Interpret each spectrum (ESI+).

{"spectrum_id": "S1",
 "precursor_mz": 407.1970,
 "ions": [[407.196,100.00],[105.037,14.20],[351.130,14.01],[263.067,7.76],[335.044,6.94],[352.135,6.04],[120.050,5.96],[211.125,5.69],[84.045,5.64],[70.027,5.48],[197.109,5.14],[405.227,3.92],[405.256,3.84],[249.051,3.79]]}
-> Fragments with one fitting formula: 84.045 C4H6NO+. It comes off at 248 s.

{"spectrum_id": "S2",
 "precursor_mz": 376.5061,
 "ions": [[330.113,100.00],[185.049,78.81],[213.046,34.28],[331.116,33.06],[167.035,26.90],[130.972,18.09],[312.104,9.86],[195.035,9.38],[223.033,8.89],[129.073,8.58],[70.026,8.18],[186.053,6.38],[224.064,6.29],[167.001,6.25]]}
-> Likely inorganic or metal-containing ion. A better scan would help confirm this. (p = 0.65). It comes off at 244 s.

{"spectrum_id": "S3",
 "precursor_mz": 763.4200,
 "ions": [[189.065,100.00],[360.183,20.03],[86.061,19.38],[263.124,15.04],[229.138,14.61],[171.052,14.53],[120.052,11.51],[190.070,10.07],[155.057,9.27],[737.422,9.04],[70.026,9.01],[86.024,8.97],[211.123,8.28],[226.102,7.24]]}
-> Fragments with one fitting formula: 86.061 C4H8NO+, 86.024 C3H4NO2+. It comes off at 235 s.

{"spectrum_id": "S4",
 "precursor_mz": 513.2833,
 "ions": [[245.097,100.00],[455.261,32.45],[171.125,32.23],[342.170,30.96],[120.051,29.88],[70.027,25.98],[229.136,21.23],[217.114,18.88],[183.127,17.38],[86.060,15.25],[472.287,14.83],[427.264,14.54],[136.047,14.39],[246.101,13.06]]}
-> Fragments with one fitting formula: 86.060 C4H8NO+. It comes off at 196 s.

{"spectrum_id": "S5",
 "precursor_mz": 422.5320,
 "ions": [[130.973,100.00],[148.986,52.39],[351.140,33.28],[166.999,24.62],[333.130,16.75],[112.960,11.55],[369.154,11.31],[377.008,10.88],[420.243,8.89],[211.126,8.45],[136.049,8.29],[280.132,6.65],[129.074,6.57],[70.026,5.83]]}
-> Likely inorganic or metal-containing ion. A better scan would help confirm this. (p = 0.78). It comes off at 255 s.

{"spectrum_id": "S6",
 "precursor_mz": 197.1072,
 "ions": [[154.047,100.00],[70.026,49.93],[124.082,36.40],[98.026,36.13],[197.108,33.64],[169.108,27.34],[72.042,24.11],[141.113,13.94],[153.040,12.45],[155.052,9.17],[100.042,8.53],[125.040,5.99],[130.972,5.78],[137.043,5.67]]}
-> Not annotated. It comes off at 269 s.

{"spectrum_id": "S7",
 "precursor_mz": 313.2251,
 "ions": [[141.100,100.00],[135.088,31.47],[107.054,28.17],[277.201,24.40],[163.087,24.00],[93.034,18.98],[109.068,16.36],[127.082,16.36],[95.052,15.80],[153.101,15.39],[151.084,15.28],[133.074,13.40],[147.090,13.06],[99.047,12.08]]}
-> Unassigned. It comes off at 246 s.

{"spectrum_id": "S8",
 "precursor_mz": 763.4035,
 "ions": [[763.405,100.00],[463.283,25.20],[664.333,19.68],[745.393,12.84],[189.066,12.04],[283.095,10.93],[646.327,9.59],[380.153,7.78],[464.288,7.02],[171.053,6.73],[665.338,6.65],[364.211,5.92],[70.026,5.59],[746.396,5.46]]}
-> Precursor loses H2O to 745.393. It comes off at 241 s.

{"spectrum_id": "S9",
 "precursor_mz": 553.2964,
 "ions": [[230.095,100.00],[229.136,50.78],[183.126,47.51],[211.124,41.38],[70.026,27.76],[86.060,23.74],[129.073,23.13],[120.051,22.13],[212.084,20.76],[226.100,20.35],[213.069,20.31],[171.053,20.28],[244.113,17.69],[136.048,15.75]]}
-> Fragments with one fitting formula: 86.060 C4H8NO+. It comes off at 169 s.

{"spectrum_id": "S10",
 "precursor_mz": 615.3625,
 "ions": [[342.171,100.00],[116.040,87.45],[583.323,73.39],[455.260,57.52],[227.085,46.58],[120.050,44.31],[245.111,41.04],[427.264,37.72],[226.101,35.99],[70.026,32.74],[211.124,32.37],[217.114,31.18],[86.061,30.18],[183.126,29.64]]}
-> No annotation. It comes off at 222 s.

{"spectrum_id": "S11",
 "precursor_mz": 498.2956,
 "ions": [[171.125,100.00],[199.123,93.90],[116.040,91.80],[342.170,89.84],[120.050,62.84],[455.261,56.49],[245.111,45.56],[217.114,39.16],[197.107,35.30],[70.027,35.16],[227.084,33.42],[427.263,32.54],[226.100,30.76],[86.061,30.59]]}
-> Fragments with one fitting formula: 86.061 C4H8NO+. It comes off at 208 s.

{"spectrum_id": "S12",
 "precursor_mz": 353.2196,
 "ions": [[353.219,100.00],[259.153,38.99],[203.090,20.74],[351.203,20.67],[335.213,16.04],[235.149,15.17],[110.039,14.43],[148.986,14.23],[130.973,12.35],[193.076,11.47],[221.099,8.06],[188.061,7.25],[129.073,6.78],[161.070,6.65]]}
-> Candidate ion formulas, none certain: C17H29N4O4+ 0.08. It comes off at 245 s.

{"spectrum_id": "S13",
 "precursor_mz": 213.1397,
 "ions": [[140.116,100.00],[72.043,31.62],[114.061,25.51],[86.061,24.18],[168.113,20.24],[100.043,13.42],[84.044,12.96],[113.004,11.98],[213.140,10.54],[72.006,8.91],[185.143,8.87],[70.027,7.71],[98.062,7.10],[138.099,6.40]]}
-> No annotation. It comes off at 181 s.

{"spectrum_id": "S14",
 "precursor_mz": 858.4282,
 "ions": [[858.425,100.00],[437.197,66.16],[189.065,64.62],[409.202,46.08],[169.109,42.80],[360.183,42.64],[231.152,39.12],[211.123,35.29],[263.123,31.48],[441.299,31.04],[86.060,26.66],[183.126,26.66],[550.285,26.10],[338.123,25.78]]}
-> Fragments with one fitting formula: 169.109 C7H13N4O+, 86.060 C4H8NO+. It comes off at 232 s.

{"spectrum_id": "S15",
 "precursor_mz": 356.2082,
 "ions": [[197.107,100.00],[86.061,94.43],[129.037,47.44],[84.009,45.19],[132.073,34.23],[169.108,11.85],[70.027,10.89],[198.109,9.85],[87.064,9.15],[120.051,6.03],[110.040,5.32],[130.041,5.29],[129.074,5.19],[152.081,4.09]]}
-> Fragments with one fitting formula: 169.108 C7H13N4O+, 84.009 C3H2NO2+. It comes off at 188 s.

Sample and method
Study organism: Skin microbe isolates
MS platform: impact HD
Preparation in this study: Cultures in TSB extracted by SPE Oasis HLB 96-well plate, eluted with 100% MeOH, resuspended in 80% MeOH with 1 uM amitriptyline. UPLC Kinetex C18 column, Bruker Maxis Impact Q-TOF, ESI positive mode.
This injection: setting: human skin isolate; material: culture extract of skin isolate; extract: SPE HLB, 100% MeOH elution; medium: TSB
Title: Human Skin Microbiome Isolates
